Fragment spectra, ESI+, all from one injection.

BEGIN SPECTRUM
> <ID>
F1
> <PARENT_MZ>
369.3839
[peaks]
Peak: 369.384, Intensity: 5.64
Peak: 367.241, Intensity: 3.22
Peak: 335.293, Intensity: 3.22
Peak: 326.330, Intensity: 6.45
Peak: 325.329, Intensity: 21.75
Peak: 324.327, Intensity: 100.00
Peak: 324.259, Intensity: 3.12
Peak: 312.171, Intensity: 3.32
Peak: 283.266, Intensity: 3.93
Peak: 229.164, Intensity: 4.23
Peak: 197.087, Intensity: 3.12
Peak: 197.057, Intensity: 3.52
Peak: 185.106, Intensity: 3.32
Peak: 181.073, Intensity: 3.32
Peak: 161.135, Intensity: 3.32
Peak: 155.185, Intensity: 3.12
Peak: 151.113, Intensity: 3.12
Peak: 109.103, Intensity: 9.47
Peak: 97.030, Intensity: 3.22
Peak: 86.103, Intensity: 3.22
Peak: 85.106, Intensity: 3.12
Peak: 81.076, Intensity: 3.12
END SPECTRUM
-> The ion is C23H49N2O+. This scan alone may not settle the call. RT 7.0 min.
Peak formulas, by exact mass: m/z 369.384 C23H49N2O+ (precursor); m/z 324.327 C21H42NO+ (C2H7N lost)
Ranked candidates for C23H48N2O [M+H]+: 19% Stearamidopropyl dimethylamine, CCCCCCCCCCCCCCCCCC(=O)NCCCN(C)C; 10% N-[3-(dimethylamino)propyl]-16-methylheptadecanamide, CC(C)CCCCCCCCCCCCCCC(=O)NCCCN(C)C; 71% other

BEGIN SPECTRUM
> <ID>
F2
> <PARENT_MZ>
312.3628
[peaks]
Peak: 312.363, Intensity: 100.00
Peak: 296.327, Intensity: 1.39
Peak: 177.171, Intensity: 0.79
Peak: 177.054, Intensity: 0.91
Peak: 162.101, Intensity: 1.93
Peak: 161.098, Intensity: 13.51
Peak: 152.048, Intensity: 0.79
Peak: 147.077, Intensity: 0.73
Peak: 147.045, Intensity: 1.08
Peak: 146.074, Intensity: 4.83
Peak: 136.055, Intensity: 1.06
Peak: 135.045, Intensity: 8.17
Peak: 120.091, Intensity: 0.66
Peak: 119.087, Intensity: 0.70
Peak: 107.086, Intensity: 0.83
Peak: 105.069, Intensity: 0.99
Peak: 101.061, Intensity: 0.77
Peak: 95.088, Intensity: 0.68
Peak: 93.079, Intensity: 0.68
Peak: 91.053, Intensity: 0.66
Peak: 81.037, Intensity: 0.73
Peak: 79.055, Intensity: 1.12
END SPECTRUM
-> Small ions: 107.086 C8H11+, 101.061 C5H9O2+. No formula scored well. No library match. RT 7.3 min.

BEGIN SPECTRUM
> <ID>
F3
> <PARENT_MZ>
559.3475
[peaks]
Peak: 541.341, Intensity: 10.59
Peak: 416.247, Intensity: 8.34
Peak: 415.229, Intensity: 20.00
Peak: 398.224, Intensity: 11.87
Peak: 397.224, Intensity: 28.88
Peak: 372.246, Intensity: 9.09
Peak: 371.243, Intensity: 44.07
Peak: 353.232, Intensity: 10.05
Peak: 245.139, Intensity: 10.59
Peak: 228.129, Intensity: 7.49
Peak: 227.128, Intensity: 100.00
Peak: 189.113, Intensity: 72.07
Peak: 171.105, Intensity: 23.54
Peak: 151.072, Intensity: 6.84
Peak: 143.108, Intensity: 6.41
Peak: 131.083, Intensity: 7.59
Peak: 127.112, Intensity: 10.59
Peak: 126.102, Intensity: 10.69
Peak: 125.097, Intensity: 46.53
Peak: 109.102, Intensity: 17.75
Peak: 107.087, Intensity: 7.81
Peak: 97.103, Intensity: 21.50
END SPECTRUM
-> Ion formula probably C29H51O10+. RT 6.3 min.
Peak formulas, by exact mass: m/z 397.224 C21H33O7+; m/z 371.243 C20H35O6+; m/z 353.232 C20H33O5+; m/z 245.139 C12H21O5+; m/z 227.128 C12H19O4+; m/z 189.113 C9H17O4+; m/z 127.112 C8H15O+; m/z 109.102 C8H13+

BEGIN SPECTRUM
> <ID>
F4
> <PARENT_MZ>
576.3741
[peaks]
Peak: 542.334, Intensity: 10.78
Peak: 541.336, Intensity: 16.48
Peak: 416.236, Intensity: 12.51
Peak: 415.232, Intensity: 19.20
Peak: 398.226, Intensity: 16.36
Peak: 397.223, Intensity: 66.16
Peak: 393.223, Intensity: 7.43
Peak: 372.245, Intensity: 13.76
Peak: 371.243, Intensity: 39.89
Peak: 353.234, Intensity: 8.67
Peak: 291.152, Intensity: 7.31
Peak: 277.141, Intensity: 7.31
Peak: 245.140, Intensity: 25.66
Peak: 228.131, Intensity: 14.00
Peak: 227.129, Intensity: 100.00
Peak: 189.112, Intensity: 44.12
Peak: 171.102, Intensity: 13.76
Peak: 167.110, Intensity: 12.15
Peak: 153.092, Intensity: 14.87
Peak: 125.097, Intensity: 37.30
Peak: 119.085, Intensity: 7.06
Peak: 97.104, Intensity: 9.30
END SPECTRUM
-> Ion formula probably C29H54NO10+. RT 6.3 min.
Peak formulas, by exact mass: m/z 542.334 C28H48NO9+ (CH6O lost); m/z 541.336 C29H49O9+ (H2O + NH3 lost); m/z 415.232 C21H35O8+; m/z 371.243 C20H35O6+; m/z 353.234 C20H33O5+; m/z 245.140 C12H21O5+; m/z 227.129 C12H19O4+; m/z 189.112 C9H17O4+; m/z 171.102 C9H15O3+; m/z 125.097 C8H13O+

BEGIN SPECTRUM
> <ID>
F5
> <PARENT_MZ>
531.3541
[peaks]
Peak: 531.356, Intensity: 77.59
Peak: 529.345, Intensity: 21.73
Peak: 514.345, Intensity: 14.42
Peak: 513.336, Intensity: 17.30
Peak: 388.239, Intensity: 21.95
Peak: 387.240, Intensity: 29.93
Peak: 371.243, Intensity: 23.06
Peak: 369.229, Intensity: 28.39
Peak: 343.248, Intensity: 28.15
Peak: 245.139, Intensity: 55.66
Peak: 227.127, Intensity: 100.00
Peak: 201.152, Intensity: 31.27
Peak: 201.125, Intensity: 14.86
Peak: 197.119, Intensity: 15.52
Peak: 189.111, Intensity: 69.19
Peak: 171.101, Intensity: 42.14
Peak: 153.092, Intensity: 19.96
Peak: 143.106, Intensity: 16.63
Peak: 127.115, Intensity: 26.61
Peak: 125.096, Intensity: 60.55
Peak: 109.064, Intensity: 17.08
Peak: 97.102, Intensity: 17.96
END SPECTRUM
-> Ion formula probably C28H51O9+. RT 6.3 min.
Peak formulas, by exact mass: m/z 531.356 C28H51O9+ (precursor); m/z 387.240 C20H35O7+; m/z 371.243 C20H35O6+; m/z 369.229 C20H33O6+; m/z 343.248 C19H35O5+; m/z 245.139 C12H21O5+; m/z 227.127 C12H19O4+; m/z 171.101 C9H15O3+; m/z 153.092 C9H13O2+; m/z 143.106 C8H15O2+; m/z 125.096 C8H13O+; m/z 109.064 C7H9O+; m/z 97.102 C7H13+

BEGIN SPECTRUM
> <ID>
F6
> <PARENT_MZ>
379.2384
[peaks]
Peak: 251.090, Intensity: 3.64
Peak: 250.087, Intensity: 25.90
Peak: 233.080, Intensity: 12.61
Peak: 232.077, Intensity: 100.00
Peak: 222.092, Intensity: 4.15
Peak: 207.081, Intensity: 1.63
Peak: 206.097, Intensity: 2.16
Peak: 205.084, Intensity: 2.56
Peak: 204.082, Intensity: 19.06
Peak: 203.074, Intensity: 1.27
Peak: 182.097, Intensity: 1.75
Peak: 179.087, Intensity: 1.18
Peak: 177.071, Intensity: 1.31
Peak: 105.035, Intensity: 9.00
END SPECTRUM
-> [M+NH4]+ of C24H27NO2; best candidate, uncertain: Octocrylene, CCCCC(CC)COC(=O)C(C#N)=C(c1ccccc1)c1ccccc1. Some main peaks are unassigned, so the spectrum may be mixed. RT 7.2 min.

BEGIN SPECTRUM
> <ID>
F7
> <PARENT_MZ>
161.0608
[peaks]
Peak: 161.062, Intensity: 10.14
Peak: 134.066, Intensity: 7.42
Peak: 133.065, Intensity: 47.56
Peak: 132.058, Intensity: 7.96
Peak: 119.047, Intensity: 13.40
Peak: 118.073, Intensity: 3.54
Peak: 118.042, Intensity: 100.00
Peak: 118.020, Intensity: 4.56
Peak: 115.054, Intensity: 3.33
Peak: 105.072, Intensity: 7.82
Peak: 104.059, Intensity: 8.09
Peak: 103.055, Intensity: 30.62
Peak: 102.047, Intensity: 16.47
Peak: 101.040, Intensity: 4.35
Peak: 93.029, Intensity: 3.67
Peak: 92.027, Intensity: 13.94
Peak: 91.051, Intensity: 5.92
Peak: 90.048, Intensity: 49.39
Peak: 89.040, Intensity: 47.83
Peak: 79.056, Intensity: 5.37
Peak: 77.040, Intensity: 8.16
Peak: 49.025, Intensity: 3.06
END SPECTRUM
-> Ion formula probably C10H9O2+. This scan alone may not settle the call. RT 7.1 min.

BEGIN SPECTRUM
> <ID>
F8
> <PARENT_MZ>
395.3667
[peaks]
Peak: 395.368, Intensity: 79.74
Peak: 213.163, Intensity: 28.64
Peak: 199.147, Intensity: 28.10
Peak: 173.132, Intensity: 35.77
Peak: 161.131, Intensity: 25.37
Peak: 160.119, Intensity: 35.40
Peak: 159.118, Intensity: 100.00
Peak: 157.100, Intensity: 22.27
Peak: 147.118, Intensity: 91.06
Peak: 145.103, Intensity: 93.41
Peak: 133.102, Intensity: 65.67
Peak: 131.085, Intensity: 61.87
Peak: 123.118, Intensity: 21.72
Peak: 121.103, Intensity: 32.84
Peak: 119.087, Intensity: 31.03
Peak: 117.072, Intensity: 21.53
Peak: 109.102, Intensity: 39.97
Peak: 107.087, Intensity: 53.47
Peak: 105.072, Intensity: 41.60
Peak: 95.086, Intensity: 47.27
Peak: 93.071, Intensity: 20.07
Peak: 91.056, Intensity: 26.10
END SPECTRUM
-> Ion formula probably C29H47+. RT 7.0 min.

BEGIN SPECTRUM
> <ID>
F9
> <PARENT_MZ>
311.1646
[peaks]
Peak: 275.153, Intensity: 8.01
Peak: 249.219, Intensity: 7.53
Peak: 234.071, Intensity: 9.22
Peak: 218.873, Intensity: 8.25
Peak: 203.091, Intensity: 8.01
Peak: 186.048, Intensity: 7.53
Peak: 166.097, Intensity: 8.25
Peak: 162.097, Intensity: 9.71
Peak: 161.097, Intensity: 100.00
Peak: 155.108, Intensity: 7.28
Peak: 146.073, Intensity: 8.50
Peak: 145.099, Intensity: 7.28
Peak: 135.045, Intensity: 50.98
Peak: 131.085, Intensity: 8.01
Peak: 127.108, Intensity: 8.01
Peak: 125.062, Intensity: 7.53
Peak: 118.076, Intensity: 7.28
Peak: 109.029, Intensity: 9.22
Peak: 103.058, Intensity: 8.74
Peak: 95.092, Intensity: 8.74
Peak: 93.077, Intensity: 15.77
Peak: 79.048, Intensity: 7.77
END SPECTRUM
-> [M+H]+ of C20H22O3; best candidate, uncertain: Avobenzone, COc1ccc(C(=O)CC(=O)c2ccc(C(C)(C)C)cc2)cc1. Class: Linear 1,3-diarylpropanoids. RT 6.0 min.
Peak formulas, by exact mass: m/z 161.097 C11H13O+; m/z 131.085 C10H11+; m/z 109.029 C6H5O2+
Ranked candidates for C20H22O3 [M+H]+: 56% Avobenzone, COc1ccc(C(=O)CC(=O)c2ccc(C(C)(C)C)cc2)cc1; 4% COc1ccc(C(O)=CC(=O)c2ccc(C(C)(C)C)cc2)cc1; 40% other

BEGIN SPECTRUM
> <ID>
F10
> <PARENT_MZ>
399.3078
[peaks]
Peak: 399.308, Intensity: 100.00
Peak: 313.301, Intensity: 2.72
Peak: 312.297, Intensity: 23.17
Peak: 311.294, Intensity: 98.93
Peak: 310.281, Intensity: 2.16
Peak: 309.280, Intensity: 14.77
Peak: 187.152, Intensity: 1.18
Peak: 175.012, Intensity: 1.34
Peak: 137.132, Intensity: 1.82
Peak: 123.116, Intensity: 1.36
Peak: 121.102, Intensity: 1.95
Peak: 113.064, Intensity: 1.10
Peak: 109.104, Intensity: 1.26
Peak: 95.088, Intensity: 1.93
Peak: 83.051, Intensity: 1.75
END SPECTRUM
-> Formula candidates: C23H43O5+ 0.19. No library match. RT 6.8 min.

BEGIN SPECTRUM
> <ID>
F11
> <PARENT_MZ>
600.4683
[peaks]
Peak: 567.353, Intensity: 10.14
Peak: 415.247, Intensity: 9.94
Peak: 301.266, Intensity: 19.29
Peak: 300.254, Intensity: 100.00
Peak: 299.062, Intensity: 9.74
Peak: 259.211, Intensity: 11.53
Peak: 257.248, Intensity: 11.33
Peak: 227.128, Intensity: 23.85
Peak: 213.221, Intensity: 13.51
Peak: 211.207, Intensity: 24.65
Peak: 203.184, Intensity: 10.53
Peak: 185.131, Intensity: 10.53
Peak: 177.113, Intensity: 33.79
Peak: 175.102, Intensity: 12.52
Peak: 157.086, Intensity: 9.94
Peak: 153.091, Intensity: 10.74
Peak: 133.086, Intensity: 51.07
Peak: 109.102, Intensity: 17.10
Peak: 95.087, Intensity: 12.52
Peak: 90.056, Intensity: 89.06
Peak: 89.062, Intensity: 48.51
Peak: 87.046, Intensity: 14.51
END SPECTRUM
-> Ion formula probably C30H66NO10+. Class: Organooxygen compounds. RT 6.6 min.
Peak formulas, by exact mass: m/z 300.254 C17H34NO3+; m/z 257.248 C16H33O2+; m/z 227.128 C12H19O4+; m/z 213.221 C14H29O+; m/z 211.207 C14H27O+; m/z 177.113 C8H17O4+; m/z 157.086 C8H13O3+; m/z 153.091 C9H13O2+; m/z 133.086 C6H13O3+; m/z 109.102 C8H13+

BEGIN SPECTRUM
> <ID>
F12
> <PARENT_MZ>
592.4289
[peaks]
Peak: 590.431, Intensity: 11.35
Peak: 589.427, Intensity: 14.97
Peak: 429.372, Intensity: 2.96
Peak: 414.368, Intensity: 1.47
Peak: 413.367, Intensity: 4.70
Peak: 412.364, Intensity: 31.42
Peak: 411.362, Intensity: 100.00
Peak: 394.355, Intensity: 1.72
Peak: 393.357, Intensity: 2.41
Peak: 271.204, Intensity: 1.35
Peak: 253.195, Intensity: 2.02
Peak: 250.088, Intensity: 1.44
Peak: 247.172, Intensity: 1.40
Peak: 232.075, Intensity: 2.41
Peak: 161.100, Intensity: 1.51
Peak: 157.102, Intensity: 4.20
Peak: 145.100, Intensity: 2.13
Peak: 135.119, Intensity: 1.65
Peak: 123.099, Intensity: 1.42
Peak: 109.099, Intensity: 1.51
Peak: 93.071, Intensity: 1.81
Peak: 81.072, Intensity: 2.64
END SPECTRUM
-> Ion formula probably C35H59O7+. The selected precursor is its M+1 isotope peak. RT 7.2 min.

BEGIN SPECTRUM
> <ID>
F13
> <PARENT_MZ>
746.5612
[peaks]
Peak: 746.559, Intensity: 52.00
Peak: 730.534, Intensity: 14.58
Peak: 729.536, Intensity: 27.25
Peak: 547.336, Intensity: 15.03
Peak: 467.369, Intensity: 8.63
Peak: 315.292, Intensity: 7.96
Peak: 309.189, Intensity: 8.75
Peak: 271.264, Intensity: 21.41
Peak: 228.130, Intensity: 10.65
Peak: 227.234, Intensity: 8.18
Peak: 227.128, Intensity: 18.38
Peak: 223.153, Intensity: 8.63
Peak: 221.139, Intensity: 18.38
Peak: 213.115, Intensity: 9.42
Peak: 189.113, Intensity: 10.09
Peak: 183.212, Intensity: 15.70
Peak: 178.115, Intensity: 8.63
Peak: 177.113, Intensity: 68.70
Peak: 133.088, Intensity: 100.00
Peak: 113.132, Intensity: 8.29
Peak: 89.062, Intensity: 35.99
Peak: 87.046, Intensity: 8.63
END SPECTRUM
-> Ion formula probably C37H80NO13+. RT 6.6 min.
Peak formulas, by exact mass: m/z 746.559 C37H80NO13+ (precursor); m/z 730.534 C36H76NO13+ (CH4 lost); m/z 729.536 C37H77O13+ (NH3 lost); m/z 547.336 C24H51O13+; m/z 309.189 C14H29O7+; m/z 271.264 C17H35O2+; m/z 227.128 C12H19O4+; m/z 221.139 C10H21O5+; m/z 189.113 C9H17O4+; m/z 177.113 C8H17O4+; m/z 113.132 C8H17+

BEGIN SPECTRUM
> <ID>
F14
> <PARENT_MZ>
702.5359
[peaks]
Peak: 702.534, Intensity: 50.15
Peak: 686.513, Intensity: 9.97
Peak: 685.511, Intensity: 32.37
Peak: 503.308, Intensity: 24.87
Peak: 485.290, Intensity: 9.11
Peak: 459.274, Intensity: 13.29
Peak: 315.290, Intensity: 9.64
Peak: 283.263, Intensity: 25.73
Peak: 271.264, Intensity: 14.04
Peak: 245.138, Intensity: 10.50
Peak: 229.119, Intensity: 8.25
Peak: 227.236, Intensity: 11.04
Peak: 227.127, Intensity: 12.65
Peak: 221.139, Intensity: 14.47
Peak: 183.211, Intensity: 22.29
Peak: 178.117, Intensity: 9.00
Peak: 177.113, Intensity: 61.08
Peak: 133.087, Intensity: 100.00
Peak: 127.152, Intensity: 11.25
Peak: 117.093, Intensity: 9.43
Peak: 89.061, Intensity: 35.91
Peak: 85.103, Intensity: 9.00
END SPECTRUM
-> [M+NH4]+ of C35H72O12; a weak lead is CCCCCCCCCCCCCOCCOCCOCCOCCOCCOCCOCCOCCOCCOCCOCCO or something close to it. RT 6.6 min.
Peak formulas, by exact mass: m/z 702.534 C35H76NO12+ (precursor); m/z 685.511 C35H73O12+ (NH3 lost); m/z 503.308 C22H47O12+; m/z 315.290 C19H39O3+; m/z 283.263 C18H35O2+; m/z 271.264 C17H35O2+; m/z 245.138 C12H21O5+; m/z 227.236 C15H31O+; m/z 227.127 C12H19O4+; m/z 221.139 C10H21O5+; m/z 183.211 C13H27+; m/z 177.113 C8H17O4+; m/z 133.087 C6H13O3+
Ranked candidates for C35H72O12 [M+NH4]+: 41% CCCCCCCCCCCCCOCCOCCOCCOCCOCCOCCOCCOCCOCCOCCOCCO; 7% CC(C)CCCCCCCCCCOCCOCCOCCOCCOCCOCCOCCOCCOCCOCCOCCO; 52% other

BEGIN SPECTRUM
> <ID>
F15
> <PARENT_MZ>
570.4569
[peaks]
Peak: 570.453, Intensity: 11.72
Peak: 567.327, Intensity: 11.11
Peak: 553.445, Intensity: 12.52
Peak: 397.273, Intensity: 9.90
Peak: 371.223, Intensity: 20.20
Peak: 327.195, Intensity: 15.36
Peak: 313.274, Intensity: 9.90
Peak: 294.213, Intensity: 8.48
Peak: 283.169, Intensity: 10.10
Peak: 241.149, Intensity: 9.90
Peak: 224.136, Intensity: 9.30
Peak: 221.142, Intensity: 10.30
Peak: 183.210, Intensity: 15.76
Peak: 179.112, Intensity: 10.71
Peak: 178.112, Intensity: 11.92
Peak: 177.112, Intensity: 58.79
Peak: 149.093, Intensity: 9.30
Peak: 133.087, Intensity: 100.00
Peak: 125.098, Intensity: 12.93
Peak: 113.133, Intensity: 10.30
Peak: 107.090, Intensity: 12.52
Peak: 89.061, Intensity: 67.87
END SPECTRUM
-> Ion formula probably C29H64NO9+. RT 6.6 min.
Peak formulas, by exact mass: m/z 570.453 C29H64NO9+ (precursor); m/z 313.274 C19H37O3+; m/z 221.142 C13H19NO2+•; m/z 183.210 C13H27+; m/z 177.112 C8H17O4+; m/z 133.087 C6H13O3+; m/z 113.133 C8H17+
Ranked candidates for C29H60O9 [M+NH4]+: 14% CCCCCCCCCCCCCOCCOCCOCCOCCOCCOCCOCCOCCO; 3% CC(C)CCCCCCCCCCOCCOCCOCCOCCOCCOCCOCCOCCO; 83% other

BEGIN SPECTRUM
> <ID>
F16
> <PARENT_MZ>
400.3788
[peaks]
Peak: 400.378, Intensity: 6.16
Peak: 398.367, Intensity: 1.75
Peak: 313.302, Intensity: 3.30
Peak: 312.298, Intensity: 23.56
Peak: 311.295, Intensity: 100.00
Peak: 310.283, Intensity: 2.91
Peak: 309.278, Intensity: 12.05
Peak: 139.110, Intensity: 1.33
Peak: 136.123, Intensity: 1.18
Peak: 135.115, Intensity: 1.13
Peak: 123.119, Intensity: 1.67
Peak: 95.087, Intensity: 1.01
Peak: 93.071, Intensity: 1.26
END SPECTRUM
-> Ion formula probably C24H50NO3+. This scan alone may not settle the call. RT 6.9 min.
Peak formulas, by exact mass: m/z 400.378 C24H50NO3+ (precursor); m/z 311.295 C20H39O2+ (C4H11NO lost)
Ranked candidates for C24H50NO3 [M]+: 33% 2-hydroxyethyl-dimethyl-(2-octadecanoyloxyethyl)azanium, CCCCCCCCCCCCCCCCCC(=O)OCC[N+](C)(C)CCO; 67% other

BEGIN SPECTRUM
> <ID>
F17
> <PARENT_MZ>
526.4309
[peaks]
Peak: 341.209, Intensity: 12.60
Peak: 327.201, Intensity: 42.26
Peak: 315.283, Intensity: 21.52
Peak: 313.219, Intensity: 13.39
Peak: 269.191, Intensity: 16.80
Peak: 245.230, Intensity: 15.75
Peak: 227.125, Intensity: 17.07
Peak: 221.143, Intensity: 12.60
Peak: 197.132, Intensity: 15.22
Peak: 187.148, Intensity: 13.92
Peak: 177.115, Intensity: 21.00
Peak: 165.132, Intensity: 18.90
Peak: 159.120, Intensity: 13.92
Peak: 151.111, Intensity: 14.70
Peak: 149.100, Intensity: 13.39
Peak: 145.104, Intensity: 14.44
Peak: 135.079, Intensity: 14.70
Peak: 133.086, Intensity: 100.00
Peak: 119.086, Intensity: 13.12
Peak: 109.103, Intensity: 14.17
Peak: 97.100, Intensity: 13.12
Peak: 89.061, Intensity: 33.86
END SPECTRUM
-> The ion is C27H60NO8+. Class: Organooxygen compounds. This scan alone may not settle the call. RT 6.6 min.
Peak formulas, by exact mass: m/z 327.201 C14H31O8+; m/z 269.191 C19H25O+; m/z 197.132 C15H17+; m/z 187.148 C14H19+; m/z 151.111 C10H15O+; m/z 119.086 C9H11+; m/z 97.100 C7H13+

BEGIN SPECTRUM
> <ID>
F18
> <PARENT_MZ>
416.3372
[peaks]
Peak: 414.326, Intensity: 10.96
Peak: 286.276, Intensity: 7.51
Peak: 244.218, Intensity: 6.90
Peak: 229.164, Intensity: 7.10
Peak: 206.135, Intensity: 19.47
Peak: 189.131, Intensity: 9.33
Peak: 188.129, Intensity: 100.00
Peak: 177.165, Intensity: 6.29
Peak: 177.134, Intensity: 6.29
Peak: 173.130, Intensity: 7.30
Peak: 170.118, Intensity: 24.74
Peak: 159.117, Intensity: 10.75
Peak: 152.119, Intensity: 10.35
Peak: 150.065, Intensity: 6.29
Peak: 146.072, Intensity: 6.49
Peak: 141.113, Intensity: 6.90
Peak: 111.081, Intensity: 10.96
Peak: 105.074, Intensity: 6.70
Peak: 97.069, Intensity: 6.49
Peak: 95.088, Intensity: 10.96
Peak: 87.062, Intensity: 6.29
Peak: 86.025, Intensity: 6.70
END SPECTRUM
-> Ion formula probably C23H46NO5+. This scan alone may not settle the call. RT 7.0 min.
Peak formulas, by exact mass: m/z 286.276 C17H36NO2+; m/z 188.129 C9H18NO3+; m/z 170.118 C9H16NO2+; m/z 159.117 C12H15+; m/z 111.081 C7H11O+; m/z 86.025 C3H4NO2+

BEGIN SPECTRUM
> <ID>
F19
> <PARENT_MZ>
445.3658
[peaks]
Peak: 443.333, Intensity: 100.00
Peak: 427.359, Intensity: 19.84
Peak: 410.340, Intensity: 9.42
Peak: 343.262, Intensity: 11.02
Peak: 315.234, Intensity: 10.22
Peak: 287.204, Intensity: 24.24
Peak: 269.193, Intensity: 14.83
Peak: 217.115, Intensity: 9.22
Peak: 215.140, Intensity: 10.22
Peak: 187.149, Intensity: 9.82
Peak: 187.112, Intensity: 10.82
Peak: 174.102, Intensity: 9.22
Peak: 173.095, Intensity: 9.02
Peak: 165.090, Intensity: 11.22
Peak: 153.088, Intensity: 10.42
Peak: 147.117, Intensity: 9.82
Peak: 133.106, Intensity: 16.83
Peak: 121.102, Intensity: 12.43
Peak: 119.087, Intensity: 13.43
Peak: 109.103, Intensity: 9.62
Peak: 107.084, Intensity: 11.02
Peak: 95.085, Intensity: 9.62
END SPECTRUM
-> Ion formula probably C29H49O3+. This scan alone may not settle the call. Some main peaks are unassigned, so the spectrum may be mixed. RT 6.5 min.

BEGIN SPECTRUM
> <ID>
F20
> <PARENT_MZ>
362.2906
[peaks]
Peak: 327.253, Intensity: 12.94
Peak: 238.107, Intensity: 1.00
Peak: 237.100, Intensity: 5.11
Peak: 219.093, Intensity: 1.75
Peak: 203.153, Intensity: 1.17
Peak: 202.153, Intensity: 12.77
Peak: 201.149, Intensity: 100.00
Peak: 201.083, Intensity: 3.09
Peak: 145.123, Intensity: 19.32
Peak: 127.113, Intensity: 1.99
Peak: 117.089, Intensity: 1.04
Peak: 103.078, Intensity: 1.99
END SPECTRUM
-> Ion formula probably C19H40NO5+. RT 6.7 min.
Peak formulas, by exact mass: m/z 327.253 C19H35O4+ (H2O + NH3 lost); m/z 201.149 C11H21O3+; m/z 145.123 C8H17O2+

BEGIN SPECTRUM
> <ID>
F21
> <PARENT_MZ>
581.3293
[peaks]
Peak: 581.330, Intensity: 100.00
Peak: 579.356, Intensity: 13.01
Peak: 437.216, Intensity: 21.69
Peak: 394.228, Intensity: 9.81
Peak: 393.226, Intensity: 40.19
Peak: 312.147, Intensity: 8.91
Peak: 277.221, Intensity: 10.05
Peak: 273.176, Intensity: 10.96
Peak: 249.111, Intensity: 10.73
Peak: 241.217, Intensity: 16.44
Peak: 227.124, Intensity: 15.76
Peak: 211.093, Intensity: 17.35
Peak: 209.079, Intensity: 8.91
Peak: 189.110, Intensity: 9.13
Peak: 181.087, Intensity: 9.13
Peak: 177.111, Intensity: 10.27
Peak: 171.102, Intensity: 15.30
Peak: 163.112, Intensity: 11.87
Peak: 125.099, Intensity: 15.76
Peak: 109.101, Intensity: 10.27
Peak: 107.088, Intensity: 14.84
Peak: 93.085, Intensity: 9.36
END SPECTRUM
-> Ion formula probably C29H50NaO10+. This scan alone may not settle the call. RT 6.3 min.

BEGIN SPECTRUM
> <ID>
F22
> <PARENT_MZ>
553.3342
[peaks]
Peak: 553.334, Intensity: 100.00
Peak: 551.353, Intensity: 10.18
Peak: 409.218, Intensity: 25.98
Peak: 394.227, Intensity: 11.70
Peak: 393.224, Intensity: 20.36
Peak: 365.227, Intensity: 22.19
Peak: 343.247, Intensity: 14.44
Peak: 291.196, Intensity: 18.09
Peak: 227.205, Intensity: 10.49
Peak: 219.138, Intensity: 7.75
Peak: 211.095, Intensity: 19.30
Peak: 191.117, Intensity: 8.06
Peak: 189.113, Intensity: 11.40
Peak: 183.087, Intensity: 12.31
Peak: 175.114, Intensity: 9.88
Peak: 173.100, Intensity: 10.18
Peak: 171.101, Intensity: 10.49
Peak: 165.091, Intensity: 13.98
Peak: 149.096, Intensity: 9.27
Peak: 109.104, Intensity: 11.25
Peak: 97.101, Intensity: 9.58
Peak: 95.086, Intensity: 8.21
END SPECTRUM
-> Ion formula probably C28H50NaO9+. RT 6.3 min.
Peak formulas, by exact mass: m/z 553.334 C28H50NaO9+ (precursor); m/z 409.218 C20H34NaO7+; m/z 393.224 C20H34NaO6+; m/z 291.196 C18H27O3+; m/z 219.138 C14H19O2+; m/z 211.095 C9H16NaO4+; m/z 189.113 C9H17O4+; m/z 183.087 C6H15O6+; m/z 171.101 C9H15O3+; m/z 165.091 C10H13O2+; m/z 149.096 C10H13O+; m/z 97.101 C7H13+; m/z 95.086 C7H11+

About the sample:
Organism or sample type: Homo sapiens
Acquired on: maXis
Sample metadata: clinical group: transplant recipients, chronic illness; time: lab visit; material: face skin swab; method: reverse phase C18, ESI positive, maXis Impact HD; side: Left; extract: methanol 100%; treatment: immunosuppressant therapy after organ transplant
Project: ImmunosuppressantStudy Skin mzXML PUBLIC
